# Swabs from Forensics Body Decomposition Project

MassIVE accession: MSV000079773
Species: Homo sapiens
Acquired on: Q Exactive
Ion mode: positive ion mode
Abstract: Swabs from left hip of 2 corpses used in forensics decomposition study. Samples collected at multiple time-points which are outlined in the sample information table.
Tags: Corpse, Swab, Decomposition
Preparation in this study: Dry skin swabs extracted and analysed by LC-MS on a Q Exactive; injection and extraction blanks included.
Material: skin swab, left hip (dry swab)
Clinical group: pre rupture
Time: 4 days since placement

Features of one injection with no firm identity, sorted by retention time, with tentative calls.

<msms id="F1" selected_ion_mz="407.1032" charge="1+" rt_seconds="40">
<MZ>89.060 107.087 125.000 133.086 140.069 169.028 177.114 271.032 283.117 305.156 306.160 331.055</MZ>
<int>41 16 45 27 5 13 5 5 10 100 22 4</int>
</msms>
By mass alone: 107.087 C8H11+, 89.060 C4H9O2+. Often a marker: 89.060 (polyethylene glycol unit); isomers are possible. Formula: undetermined. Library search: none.

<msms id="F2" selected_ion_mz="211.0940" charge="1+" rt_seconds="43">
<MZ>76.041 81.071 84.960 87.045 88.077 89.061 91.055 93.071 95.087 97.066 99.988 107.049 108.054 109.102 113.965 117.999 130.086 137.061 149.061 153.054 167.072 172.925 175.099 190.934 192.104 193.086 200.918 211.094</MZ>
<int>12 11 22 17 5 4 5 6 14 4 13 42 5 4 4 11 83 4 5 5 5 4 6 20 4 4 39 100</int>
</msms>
Tentative composition C9H16NaO4+. This spectrum alone may not be enough to confirm it. Some main peaks are unassigned, so the spectrum may be mixed.

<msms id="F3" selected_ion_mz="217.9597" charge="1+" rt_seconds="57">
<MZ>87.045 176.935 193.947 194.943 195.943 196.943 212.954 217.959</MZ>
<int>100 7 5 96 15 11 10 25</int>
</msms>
Reads as inorganic or metal-containing ion.
